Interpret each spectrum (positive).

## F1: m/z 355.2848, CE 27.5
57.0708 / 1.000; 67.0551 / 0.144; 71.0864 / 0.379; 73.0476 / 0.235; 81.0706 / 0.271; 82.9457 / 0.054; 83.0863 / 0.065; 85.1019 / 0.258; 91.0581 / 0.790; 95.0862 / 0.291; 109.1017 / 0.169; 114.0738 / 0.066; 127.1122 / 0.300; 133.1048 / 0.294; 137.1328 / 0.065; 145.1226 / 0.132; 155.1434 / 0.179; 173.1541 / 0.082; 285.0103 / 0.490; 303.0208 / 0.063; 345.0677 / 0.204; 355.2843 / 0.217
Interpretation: Ion formula probably C21H39O4+. Possibly formed in the source. (p = 0.70). RT 8.2 min.
Peak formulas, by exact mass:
  57.0708 C4H9+
  67.0551 C5H7+
  71.0864 C5H11+
  81.0706 C6H9+
  83.0863 C6H11+
  85.1019 C6H13+
  95.0862 C7H11+
  109.1017 C8H13+
  127.1122 C8H15O+
  137.1328 C10H17+
  145.1226 C8H17O2+
  155.1434 C10H19O+
  173.1541 C10H21O2+ (loss of C11H18O2)
  355.2843 C21H39O4+ (precursor)

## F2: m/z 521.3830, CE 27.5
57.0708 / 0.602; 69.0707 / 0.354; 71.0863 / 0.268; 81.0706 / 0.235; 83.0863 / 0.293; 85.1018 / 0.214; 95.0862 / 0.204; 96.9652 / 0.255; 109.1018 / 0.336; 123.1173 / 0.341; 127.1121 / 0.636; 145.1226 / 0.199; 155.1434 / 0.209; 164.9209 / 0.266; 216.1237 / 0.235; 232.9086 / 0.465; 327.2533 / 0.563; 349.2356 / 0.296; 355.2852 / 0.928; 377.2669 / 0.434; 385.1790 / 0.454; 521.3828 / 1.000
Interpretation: Ion C29H54NaO6+, likely [M+Na]+ of C29H54O6; structure open. Likely class: Glycerolipids. (p = 0.95). RT 8.8 min.
Peak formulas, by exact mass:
  57.0708 C4H9+
  69.0707 C5H9+
  71.0863 C5H11+
  81.0706 C6H9+
  83.0863 C6H11+
  85.1018 C6H13+
  95.0862 C7H11+
  109.1018 C8H13+
  123.1173 C9H15+
  127.1121 C8H15O+
  145.1226 C8H17O2+
  155.1434 C10H19O+
  327.2533 C19H35O4+ (loss of C10H19NaO2)
  349.2356 C19H34NaO4+ (loss of C10H20O2)
  355.2852 C21H39O4+ (loss of C8H15NaO2)
  377.2669 C21H38NaO4+ (loss of C8H16O2)
  521.3828 C29H54NaO6+ (precursor)

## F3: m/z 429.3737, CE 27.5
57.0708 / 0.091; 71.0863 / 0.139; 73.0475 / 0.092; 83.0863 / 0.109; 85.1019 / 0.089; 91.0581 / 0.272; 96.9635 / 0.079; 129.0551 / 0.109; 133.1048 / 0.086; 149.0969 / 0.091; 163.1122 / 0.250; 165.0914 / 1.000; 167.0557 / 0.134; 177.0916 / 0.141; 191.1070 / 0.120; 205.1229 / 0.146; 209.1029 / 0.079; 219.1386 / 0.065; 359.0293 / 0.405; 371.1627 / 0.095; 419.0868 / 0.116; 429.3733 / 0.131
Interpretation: Ion formula probably C29H49O2+. (p = 0.58) The spectrum may be mixed. RT 9.2 min.
Chance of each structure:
  Cc1c(C)c2c(c(C)c1O)C=CC(C)(CCCC(C)CCCC(C)CCCC(C)C)O2 as [M+H]+ 0.14
  Cc1c(C)c2c(c(C)c1O)CCC(C)(CCCC(C)CCCC(C)CCCC(C)(C)O)O2 as [M+H-H2O]+ 0.09
  none of these 0.77
Peak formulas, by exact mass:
  57.0708 C4H9+
  71.0863 C5H11+
  83.0863 C6H11+
  85.1019 C6H13+
  149.0969 C10H13O+
  163.1122 C11H15O+
  165.0914 C10H13O2+
  177.0916 C11H13O2+
  191.1070 C12H15O2+
  205.1229 C13H17O2+
  219.1386 C14H19O2+
  429.3733 C29H49O2+ (precursor)

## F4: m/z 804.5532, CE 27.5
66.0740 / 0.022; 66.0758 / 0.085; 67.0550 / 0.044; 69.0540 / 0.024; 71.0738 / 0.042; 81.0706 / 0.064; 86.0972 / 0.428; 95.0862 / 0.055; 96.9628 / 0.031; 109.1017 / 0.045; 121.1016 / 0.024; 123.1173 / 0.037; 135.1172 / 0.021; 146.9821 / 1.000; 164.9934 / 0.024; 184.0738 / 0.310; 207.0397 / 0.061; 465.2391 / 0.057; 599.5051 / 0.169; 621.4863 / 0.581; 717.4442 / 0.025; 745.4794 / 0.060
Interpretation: A weak lead: PC 36:4, C44H80NO8P, [M+Na]+. (p = 0.58). RT 9.0 min.
Peak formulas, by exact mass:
  67.0550 C5H7+
  81.0706 C6H9+
  86.0972 C5H12N+
  95.0862 C7H11+
  109.1017 C8H13+
  146.9821 C2H5NaO4P+
  207.0397 C5H13NaO5P+
  465.2391 C23H39NaO6P+
  599.5051 C39H67O4+
  745.4794 C41H71NaO8P+ (loss of C3H9N)

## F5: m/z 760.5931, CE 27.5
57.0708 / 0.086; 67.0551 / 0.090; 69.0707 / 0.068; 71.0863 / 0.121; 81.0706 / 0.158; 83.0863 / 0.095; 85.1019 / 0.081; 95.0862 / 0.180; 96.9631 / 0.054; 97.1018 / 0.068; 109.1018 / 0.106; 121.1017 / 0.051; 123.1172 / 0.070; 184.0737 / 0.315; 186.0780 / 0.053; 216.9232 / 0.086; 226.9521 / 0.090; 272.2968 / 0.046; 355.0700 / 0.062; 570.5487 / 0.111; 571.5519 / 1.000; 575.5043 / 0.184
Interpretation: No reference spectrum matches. Formula: undetermined. Fragments with one fitting formula: 123.1172 C9H15+, 121.1017 C9H13+, 109.1018 C8H13+, 97.1018 C7H13+, 95.0862 C7H11+, 85.1019 C6H13+, 81.0706 C6H9+. RT 8.9 min.

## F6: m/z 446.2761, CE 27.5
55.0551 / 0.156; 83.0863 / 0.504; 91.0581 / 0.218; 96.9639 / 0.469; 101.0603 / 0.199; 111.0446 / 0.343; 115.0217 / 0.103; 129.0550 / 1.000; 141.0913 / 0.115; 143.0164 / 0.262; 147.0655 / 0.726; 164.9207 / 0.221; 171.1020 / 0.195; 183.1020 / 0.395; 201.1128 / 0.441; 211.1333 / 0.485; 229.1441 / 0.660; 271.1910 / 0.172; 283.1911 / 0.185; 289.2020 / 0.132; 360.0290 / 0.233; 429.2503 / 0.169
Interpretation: Ion C22H40NO8+, likely [M+NH4]+ of C22H36O8; structure open. (p = 0.89). RT 8.3 min.
Chance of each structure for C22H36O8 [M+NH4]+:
  O=C1CCCCC(=O)OCCCCOC(=O)CCCCC(=O)OCCCCCCO1 (in silico) 0.09
  CC1(C)COC(=O)CCCCC(=O)OCC(C)(C)COC(=O)CCCCC(=O)OC1 0.04
  O=C1CCCCCCC(=O)OCCCCOC(=O)CCCCC(=O)OCCCCO1 (in silico) 0.03
  none of these 0.84
Peak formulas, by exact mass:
  55.0551 C4H7+
  83.0863 C6H11+
  101.0603 C5H9O2+
  111.0446 C6H7O2+
  129.0550 C6H9O3+
  141.0913 C8H13O2+
  147.0655 C6H11O4+
  171.1020 C9H15O3+
  183.1020 C10H15O3+
  201.1128 C10H17O4+
  211.1333 C12H19O3+
  229.1441 C12H21O4+
  271.1910 C15H27O4+ (loss of C7H13NO4)
  283.1911 C16H27O4+ (loss of C6H13NO4)
  289.2020 C15H29O5+ (loss of C7H11NO3)
  429.2503 C22H37O8+ (loss of NH3)

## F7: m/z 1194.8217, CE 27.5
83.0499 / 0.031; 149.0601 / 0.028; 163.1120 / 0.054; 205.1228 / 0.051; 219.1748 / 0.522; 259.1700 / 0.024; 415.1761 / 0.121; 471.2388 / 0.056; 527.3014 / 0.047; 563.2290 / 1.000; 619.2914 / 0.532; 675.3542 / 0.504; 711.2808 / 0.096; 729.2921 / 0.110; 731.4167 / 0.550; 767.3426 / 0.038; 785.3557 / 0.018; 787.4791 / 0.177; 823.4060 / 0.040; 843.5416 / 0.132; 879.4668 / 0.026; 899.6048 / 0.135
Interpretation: Ion formula probably C73H112NO12+. (p = 0.35). RT 8.8 min.
Peak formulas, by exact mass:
  163.1120 C11H15O+
  205.1228 C13H17O2+
  219.1748 C15H23O+
  415.1761 C23H27O7+
  471.2388 C27H35O7+
  675.3542 C40H51O9+
  729.2921 C41H45O12+
  731.4167 C44H59O9+
  787.4791 C48H67O9+
  843.5416 C52H75O9+
  899.6048 C56H83O9+

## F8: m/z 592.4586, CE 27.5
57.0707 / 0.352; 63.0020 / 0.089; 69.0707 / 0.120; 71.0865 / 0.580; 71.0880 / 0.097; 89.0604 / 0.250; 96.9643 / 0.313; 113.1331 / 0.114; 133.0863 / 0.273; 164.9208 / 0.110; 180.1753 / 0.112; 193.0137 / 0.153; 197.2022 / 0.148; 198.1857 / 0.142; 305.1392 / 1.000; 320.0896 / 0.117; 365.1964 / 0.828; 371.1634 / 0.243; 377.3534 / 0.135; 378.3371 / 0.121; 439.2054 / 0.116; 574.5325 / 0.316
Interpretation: Tentatively CC(C)CCCCCCCOC(=O)c1ccc(C(=O)OCCCCCC(C)C)c(C(=O)OCCCCCC(C)C)c1 or a related isomer (C35H58O6, [M+NH4]+). Likely class: Benzene and substituted derivatives. (p = 0.52). RT 9.5 min.
Chance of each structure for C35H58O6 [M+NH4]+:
  CC(C)CCCCCCCOC(=O)c1ccc(C(=O)OCCCCCC(C)C)cc1C(=O)OCCCCCC(C)C 0.06
  CC(C)CCCCCCCOC(=O)c1cc(C(=O)OCCCCCC(C)C)ccc1C(=O)OCCCCCC(C)C 0.05
  1-O-decyl 2-O,4-O-dioctyl benzene-1,2,4-tricarboxylate, CCCCCCCCCCOC(=O)c1ccc(C(=O)OCCCCCCCC)cc1C(=O)OCCCCCCCC 0.04
  2-O-decyl 1-O,4-O-dioctyl benzene-1,2,4-tricarboxylate, CCCCCCCCCCOC(=O)c1cc(C(=O)OCCCCCCCC)ccc1C(=O)OCCCCCCCC 0.04
  CC(C)CCCCCCCOC(=O)c1ccc(C(=O)OCCCCCC(C)C)c(C(=O)OCCCCCC(C)C)c1 0.04
  none of these 0.77
Peak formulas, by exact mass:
  57.0707 C4H9+
  69.0707 C5H9+
  71.0865 C5H11+
  113.1331 C8H17+
  180.1753 C12H22N+
  193.0137 C9H5O5+
  198.1857 C12H24NO+
  305.1392 C17H21O5+
  365.1964 C20H29O6+
  378.3371 C24H44NO2+

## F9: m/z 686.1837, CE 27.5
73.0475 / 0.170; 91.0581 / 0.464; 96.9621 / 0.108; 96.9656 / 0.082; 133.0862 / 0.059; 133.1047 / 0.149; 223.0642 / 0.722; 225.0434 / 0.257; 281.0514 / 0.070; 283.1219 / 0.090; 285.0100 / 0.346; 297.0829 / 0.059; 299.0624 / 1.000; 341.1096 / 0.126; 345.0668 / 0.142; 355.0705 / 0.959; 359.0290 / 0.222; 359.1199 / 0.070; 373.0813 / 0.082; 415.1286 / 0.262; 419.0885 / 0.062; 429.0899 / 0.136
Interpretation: Likely siloxane background ion. (p = 0.95). RT 8.2 min.

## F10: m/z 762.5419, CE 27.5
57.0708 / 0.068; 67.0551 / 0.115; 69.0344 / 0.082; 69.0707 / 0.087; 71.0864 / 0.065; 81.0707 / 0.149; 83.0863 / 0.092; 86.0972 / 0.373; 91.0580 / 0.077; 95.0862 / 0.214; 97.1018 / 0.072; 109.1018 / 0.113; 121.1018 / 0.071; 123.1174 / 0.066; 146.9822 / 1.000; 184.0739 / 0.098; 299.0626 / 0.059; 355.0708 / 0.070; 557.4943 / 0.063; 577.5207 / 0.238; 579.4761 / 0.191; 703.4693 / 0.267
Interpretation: Ion formula probably C42H78NNaO7P+. (p = 0.52). RT 9.4 min.
Peak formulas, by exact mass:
  57.0708 C4H9+
  67.0551 C5H7+
  69.0344 C4H5O+
  69.0707 C5H9+
  71.0864 C5H11+
  81.0707 C6H9+
  83.0863 C6H11+
  86.0972 C5H12N+
  95.0862 C7H11+
  97.1018 C7H13+
  109.1018 C8H13+
  121.1018 C9H13+
  123.1174 C9H15+
  146.9822 C2H5NaO4P+
  557.4943 C37H65O3+
  577.5207 C37H69O4+ (loss of C5H9NNaO3P)
  703.4693 C39H69NaO7P+ (loss of C3H9N)

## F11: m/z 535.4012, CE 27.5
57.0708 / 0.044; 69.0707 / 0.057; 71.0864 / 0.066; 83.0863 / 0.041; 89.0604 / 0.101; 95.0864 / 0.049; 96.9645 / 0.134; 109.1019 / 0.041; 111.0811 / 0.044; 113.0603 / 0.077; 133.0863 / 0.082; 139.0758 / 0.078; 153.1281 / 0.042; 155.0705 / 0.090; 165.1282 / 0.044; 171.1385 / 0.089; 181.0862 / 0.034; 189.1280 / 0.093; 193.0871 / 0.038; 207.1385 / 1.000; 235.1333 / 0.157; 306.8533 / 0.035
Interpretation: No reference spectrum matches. Candidate ion formulas, none certain: C32H55O6+ (score 0.71, explains 75%). If C32H55O6+: fragment formulas: 235.1333 C14H19O3+, 207.1385 C13H19O2+, 189.1280 C13H17O+, 171.1385 C10H19O2+, 165.1282 C11H17O+, 155.0705 C8H11O3+, 153.1281 C10H17O+, 139.0758 C8H11O2+, 113.0603 C6H9O2+, 111.0811 C7H11O+, 109.1019 C8H13+, 95.0864 C7H11+, 83.0863 C6H11+, 71.0864 C5H11+, 69.0707 C5H9+, 57.0708 C4H9+. RT 7.9 min.

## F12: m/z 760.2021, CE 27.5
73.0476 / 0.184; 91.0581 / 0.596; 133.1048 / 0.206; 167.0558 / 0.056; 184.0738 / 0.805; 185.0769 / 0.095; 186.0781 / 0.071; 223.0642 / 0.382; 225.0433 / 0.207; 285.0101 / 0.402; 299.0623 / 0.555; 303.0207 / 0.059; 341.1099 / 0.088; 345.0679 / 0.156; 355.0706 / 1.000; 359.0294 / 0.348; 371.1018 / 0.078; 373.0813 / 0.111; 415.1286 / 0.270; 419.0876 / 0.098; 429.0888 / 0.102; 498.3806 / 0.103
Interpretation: Likely siloxane background ion. (p = 0.95). RT 9.4 min.

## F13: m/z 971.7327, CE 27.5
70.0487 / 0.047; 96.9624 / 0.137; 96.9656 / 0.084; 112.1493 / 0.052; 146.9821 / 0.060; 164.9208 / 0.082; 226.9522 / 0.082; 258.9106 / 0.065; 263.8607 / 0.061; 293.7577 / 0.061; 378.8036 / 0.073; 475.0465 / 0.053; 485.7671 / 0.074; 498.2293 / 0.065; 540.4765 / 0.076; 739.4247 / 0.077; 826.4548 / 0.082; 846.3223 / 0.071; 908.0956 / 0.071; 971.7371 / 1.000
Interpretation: Ion formula probably C57H104KO9+. Another ion of the same compound would help confirm this. RT 8.6 min.

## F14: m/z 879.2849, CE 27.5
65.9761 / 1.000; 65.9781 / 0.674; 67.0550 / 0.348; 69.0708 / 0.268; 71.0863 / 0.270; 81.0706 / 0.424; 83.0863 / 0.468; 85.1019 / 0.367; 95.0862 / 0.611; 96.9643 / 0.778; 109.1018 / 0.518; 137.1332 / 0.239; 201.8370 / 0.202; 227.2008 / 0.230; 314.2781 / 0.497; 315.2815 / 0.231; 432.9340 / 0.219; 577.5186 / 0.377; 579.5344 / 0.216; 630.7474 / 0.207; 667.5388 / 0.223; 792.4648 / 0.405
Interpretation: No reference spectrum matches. Formula: undetermined. Fragments with one fitting formula: 137.1332 C10H17+, 109.1018 C8H13+, 95.0862 C7H11+, 85.1019 C6H13+, 81.0706 C6H9+, 71.0863 C5H11+. RT 8.2 min.

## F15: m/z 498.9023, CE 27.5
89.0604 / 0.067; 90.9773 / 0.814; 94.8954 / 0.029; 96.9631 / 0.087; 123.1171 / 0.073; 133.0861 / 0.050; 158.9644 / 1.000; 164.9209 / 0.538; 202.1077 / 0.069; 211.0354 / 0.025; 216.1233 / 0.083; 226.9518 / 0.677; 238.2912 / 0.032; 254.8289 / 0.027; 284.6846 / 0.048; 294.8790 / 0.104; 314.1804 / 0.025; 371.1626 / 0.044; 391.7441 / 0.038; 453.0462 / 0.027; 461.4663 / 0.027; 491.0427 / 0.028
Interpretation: Likely inorganic or metal-containing ion. (p = 0.80). RT 9.1 min.

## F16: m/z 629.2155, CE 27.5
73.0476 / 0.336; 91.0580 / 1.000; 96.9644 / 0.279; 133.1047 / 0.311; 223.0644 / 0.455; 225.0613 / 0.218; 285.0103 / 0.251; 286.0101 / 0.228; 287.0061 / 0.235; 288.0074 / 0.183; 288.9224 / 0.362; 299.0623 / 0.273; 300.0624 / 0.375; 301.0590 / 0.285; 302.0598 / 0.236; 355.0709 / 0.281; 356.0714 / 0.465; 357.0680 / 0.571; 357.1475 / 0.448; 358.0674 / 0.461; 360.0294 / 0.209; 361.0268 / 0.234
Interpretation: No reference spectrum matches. Formula: undetermined. RT 8.3 min.

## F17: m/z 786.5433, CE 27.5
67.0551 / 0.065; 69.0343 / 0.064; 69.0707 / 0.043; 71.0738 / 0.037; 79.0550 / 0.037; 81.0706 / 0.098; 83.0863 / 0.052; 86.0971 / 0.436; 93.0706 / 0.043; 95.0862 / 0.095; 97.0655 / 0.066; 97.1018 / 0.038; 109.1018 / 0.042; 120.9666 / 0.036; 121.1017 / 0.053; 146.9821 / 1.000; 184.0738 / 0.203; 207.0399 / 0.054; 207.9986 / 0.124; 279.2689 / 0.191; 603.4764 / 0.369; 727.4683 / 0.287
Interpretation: Ion formula probably C44H78NNaO7P+. (p = 0.74). RT 9.6 min.
Peak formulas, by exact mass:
  67.0551 C5H7+
  69.0343 C4H5O+
  69.0707 C5H9+
  81.0706 C6H9+
  83.0863 C6H11+
  86.0971 C5H12N+
  93.0706 C7H9+
  95.0862 C7H11+
  97.0655 C6H9O+
  109.1018 C8H13+
  121.1017 C9H13+
  146.9821 C2H5NaO4P+
  207.0399 C5H13NaO5P+
  207.9986 C3H8NNaO6P+
  279.2689 C19H35O+
  727.4683 C41H69NaO7P+ (loss of C3H9N)

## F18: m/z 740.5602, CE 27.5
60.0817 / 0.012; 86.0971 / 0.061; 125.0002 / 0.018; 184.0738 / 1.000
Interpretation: Likely the lipid PC O-34:4 (C42H78NO7P, [M+H]+). (p = 0.89). RT 9.4 min.
Peak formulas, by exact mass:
  86.0971 C5H12N+
  184.0738 C5H15NO4P+

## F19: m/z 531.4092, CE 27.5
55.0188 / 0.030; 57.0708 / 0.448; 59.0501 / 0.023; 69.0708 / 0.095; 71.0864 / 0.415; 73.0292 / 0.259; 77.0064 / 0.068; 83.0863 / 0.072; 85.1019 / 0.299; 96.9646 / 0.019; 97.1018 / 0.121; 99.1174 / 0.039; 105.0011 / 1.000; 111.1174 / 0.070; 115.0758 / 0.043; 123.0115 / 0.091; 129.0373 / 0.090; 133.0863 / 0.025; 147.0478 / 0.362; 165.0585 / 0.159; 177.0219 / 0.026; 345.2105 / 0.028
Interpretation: Likely CCCCCCCCCCCCOC(=O)CCSCCC(=O)OCCCCCCC(O)CCCCC or a close isomer (C30H58O5S, [M+H]+). Likely class: Carboxylic acids and derivatives. (p = 0.85). RT 8.5 min.
Chance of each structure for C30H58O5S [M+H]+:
  Didodecyl 3,3'-sulphinylbispropionate, CCCCCCCCCCCCOC(=O)CC[S+]([O-])CCC(=O)OCCCCCCCCCCCC 0.30
  CCCCCCCCCCCCOC(=O)CCSCCC(=O)OCCCCCCC(O)CCCCC 0.05
  CCCCCCCCCCCCOC(=O)CCSCC(O)C(=O)OCCCCCCCCCCCC 0.04
  CC(C)CCCCCCCCCOC(=O)CC[S+]([O-])CCC(=O)OCCCCCCCCCC(C)C (in silico) 0.03
  CCCCCCCCCCCCOC(=O)CCSCCC(=O)OCCCCCCCCCCCCO (in silico) 0.03
  none of these 0.55
Peak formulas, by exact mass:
  57.0708 C4H9+
  69.0708 C5H9+
  71.0864 C5H11+
  73.0292 C3H5O2+
  77.0064 C2H5OS+
  83.0863 C6H11+
  85.1019 C6H13+
  97.1018 C7H13+
  105.0011 C3H5O2S+
  111.1174 C8H15+
  115.0758 C6H11O2+
  123.0115 C3H7O3S+
  129.0373 C6H9OS+
  147.0478 C6H11O2S+
  165.0585 C6H13O3S+

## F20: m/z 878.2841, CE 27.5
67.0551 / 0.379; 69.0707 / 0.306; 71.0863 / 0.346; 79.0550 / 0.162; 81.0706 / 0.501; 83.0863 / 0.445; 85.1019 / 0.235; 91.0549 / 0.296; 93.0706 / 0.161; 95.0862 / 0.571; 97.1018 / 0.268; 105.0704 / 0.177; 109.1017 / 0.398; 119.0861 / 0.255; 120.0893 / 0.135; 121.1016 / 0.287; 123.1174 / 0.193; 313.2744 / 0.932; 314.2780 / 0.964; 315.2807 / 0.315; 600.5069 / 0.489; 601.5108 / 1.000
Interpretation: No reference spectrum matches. Formula: undetermined. Fragments with one fitting formula: 123.1174 C9H15+, 121.1016 C9H13+, 119.0861 C9H11+, 109.1017 C8H13+, 105.0704 C8H9+, 97.1018 C7H13+, 95.0862 C7H11+, 93.0706 C7H9+, 91.0549 C7H7+, 85.1019 C6H13+, 81.0706 C6H9+. Possible markers: 91.0549 (benzyl or tropylium). The spectrum may be mixed. RT 8.2 min.

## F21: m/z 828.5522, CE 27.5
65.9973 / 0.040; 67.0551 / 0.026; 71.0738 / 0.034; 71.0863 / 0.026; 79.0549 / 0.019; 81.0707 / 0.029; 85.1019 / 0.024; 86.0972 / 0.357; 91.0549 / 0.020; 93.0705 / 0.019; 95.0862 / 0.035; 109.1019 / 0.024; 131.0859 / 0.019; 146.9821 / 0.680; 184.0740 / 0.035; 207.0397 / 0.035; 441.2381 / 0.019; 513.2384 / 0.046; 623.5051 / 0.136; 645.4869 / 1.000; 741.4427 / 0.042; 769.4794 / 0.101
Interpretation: Ion C46H80NNaO8P+, likely [M+Na]+ of C46H80NO8P; structure open. (p = 0.88). RT 9.4 min.
Peak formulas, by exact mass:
  65.9973 C3NO+
  86.0972 C5H12N+
  146.9821 C2H5NaO4P+
  513.2384 C27H39NaO6P+
  623.5051 C41H67O4+
  769.4794 C43H71NaO8P+ (loss of C3H9N)

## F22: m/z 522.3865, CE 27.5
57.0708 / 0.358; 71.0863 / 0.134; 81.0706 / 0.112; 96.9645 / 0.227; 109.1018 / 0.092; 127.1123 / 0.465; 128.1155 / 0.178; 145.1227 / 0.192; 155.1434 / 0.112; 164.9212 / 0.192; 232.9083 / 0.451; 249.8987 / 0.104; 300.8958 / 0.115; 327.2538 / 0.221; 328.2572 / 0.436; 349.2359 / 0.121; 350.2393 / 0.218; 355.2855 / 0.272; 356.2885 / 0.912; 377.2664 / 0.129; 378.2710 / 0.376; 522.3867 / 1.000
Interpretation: Composition C29H54NaO6+; not identified further. What was isolated is the M+1 isotope of that ion. RT 8.0 min.

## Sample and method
Organism or sample type: Homo sapiens
MS platform: Thermo Q Exactive Orbitrap
Run details: clinical group: healthy; material: adipose tissue; extract: acetonitrile phase (polar lipids); chromatography: Reversed phase; Thermo Accucore C18 (150 x 2.1mm,2.6um); extraction phase: ACN; sample source: Abdominal WAT
Study: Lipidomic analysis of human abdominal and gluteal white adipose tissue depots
